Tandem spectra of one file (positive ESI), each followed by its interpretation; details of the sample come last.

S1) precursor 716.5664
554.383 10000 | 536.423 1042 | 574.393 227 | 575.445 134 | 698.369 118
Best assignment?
Best ion formula, uncertain: C40H78NO9+. A better scan would help confirm this. Much of the strong signal is not assigned to this ion. Eluted at 48.6 min. Energy setting: 35.

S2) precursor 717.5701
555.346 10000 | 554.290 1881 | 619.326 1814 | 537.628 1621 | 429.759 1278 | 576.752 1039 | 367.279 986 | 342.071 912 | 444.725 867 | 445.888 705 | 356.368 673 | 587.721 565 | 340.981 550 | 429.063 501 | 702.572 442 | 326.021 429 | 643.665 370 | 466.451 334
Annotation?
Best ion formula, uncertain: C40H78NO9+. What was isolated is the M+1 isotope of that ion. Eluted at 48.7 min. Energy setting: 35.

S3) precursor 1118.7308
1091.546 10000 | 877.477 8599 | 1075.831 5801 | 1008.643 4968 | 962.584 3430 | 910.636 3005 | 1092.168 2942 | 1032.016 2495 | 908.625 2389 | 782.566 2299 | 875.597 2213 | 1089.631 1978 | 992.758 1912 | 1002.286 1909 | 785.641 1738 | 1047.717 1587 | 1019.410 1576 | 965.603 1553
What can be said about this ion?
Best ion formula, uncertain: C60H96N9O11+. Another ion of the same compound would help confirm this. Estimated probability 0.83. Eluted at 49.6 min. Energy setting: 35.

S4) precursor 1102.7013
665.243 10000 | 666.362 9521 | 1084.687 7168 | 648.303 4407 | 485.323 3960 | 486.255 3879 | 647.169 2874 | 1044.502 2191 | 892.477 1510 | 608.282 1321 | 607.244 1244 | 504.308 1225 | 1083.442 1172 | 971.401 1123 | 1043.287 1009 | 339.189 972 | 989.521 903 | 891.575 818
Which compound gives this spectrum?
Tentatively Aureobasidin A, CCC(C)C1NC(=O)C2CCCN2C(=O)C(Cc2ccccc2)N(C)C(=O)C(Cc2ccccc2)NC(=O)C(C(C)C)N(C)C(=O)C(C(C)CC)OC(=O)C(C(C)(C)O)N(C)C(=O)C(CC(C)C)NC(=O)C(C(C)C)N(C)C1=O or a related isomer (C60H92N8O11, [M+H]+). What was isolated is the M+1 isotope of that ion. Estimated probability 0.52. Eluted at 49.6 min. Energy setting: 35.

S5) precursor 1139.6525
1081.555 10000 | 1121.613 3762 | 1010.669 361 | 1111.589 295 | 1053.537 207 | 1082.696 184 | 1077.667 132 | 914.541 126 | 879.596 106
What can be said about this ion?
Best ion formula, uncertain: C60H92KN8O11+. Another ion of the same compound would help confirm this. Much of the strong signal is not assigned to this ion. Eluted at 49.7 min. Energy setting: 35.

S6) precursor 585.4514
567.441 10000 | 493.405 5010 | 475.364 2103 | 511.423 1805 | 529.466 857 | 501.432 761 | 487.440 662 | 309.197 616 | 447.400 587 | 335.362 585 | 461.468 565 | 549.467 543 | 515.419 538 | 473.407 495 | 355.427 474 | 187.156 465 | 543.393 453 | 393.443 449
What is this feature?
Best ion formula, uncertain: C37H61O5+. Estimated probability 0.57. Eluted at 49.9 min. Energy setting: 35.
Peak formulas, by exact mass: 567.441: C37H59O4+ (loss of H2O); 529.466: C35H61O3+ (loss of C2O2); 501.432: C33H57O3+ (loss of C4H4O2); 493.405: C34H53O2+ (loss of C3H8O3)

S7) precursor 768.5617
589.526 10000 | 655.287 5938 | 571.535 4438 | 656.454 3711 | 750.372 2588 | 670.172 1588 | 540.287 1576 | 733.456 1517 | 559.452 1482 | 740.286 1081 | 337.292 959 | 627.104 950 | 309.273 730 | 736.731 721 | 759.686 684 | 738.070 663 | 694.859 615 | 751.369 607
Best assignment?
A weak lead: HexCer 37:4;O4, C43H77NO10, [M+H]+. A better scan would help confirm this. Estimated probability 0.59. Eluted at 51.1 min. Energy setting: 35.
Peak formulas, by exact mass: 559.452: C32H63O7+

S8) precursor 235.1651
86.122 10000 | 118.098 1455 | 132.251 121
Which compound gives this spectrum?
The ion is C10H23N2O4+. A better scan would help confirm this. Much of the strong signal is not assigned to this ion. The spectrum may be mixed. Eluted at 53.6 min. Energy setting: 35.

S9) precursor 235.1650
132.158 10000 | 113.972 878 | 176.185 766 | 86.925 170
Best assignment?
The ion is C10H23N2O4+. A better scan would help confirm this. The spectrum may be mixed. Eluted at 53.8 min. Energy setting: 35.

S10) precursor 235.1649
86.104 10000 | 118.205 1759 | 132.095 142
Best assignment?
The ion is C10H23N2O4+. A better scan would help confirm this. Much of the strong signal is not assigned to this ion. The spectrum may be mixed. Eluted at 53.8 min. Energy setting: 35.

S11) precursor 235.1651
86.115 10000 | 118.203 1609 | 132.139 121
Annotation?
The ion is C10H23N2O4+. A better scan would help confirm this. Much of the strong signal is not assigned to this ion. The spectrum may be mixed. Eluted at 53.9 min. Energy setting: 35.

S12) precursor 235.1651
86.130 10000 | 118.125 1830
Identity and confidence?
The ion is C10H23N2O4+. A better scan would help confirm this. Much of the strong signal is not assigned to this ion. The spectrum may be mixed. Eluted at 53.9 min. Energy setting: 35.

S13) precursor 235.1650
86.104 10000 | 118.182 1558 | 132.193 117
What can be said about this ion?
The ion is C10H23N2O4+. A better scan would help confirm this. Much of the strong signal is not assigned to this ion. The spectrum may be mixed. Eluted at 54.0 min. Energy setting: 35.

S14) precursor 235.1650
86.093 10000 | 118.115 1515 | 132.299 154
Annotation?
The ion is C10H23N2O4+. A better scan would help confirm this. Much of the strong signal is not assigned to this ion. The spectrum may be mixed. Eluted at 54.1 min. Energy setting: 35.

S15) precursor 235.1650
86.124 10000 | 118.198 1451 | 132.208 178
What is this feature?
The ion is C10H23N2O4+. A better scan would help confirm this. Much of the strong signal is not assigned to this ion. The spectrum may be mixed. Eluted at 54.1 min. Energy setting: 35.

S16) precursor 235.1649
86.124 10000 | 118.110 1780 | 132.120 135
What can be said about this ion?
The ion is C10H23N2O4+. A better scan would help confirm this. Much of the strong signal is not assigned to this ion. The spectrum may be mixed. Eluted at 54.2 min. Energy setting: 35.

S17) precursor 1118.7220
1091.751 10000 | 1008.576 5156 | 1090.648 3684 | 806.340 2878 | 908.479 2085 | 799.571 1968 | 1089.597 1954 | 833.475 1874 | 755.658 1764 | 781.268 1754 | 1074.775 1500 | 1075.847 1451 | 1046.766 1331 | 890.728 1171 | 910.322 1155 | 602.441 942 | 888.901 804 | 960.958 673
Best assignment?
Best ion formula, uncertain: C60H96N9O11+. Another ion of the same compound would help confirm this. Much of the strong signal is not assigned to this ion. Eluted at 54.8 min. Energy setting: 35.

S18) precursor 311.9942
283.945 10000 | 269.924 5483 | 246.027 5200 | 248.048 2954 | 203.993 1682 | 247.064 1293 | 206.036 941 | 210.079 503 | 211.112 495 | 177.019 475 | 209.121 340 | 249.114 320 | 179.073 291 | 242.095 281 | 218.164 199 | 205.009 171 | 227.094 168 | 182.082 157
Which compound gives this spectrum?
Likely metal adduct ion. A better scan would help confirm this. Estimated probability 0.69. Eluted at 55.2 min. Energy setting: 35.

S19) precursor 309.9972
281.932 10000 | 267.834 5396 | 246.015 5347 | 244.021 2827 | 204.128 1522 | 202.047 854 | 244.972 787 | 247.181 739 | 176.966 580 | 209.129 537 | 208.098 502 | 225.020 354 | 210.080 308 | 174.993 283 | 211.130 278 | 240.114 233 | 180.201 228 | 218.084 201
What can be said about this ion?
Likely inorganic or metal-containing ion. A better scan would help confirm this. Estimated probability 0.78. Eluted at 55.3 min. Energy setting: 35.

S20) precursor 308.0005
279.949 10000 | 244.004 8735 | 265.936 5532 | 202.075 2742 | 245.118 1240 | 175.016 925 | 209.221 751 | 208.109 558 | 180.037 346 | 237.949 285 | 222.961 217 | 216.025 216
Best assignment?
Likely inorganic or metal-containing ion. A better scan would help confirm this. Estimated probability 0.78. Eluted at 55.4 min. Energy setting: 35.

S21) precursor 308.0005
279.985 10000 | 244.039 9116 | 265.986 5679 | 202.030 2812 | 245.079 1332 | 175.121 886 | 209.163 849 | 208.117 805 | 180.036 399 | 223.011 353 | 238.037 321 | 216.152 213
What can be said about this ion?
Likely metal adduct ion. Estimated probability 0.51. Eluted at 55.8 min. Energy setting: 35.

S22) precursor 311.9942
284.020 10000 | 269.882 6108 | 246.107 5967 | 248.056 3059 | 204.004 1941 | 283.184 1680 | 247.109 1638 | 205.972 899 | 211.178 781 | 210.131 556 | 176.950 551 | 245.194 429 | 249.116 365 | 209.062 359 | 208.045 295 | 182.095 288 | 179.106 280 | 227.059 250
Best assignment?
Likely inorganic or metal-containing ion. A better scan would help confirm this. Estimated probability 0.78. Eluted at 56.2 min. Energy setting: 35.

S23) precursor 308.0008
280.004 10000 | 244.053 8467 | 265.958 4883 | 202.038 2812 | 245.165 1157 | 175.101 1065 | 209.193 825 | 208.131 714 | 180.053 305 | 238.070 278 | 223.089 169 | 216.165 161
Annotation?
Likely inorganic or metal-containing ion. A better scan would help confirm this. Estimated probability 0.78. Eluted at 56.2 min. Energy setting: 35.

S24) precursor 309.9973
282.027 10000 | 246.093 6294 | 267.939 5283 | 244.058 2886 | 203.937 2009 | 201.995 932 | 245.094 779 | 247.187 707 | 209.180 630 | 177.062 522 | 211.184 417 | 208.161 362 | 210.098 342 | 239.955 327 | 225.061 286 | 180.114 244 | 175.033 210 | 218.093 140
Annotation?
Likely inorganic or metal-containing ion. A better scan would help confirm this. Estimated probability 0.78. Eluted at 56.4 min. Energy setting: 35.

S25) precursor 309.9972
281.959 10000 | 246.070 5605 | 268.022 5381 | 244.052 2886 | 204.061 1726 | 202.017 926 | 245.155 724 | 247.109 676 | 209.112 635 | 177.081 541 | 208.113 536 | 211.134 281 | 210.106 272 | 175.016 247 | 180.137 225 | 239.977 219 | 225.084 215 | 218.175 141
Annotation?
Likely inorganic or metal-containing ion. A better scan would help confirm this. Estimated probability 0.78. Eluted at 56.9 min. Energy setting: 35.

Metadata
Organism listed for the study: Brassica oleracea var. capitata
Mass spectrometer: LTQ-FT (Thermo Fisher Scientific)
This injection: organism: Brassica oleracea var. capitata; tissue: leaf; cultivar: YR Tenkuu
Data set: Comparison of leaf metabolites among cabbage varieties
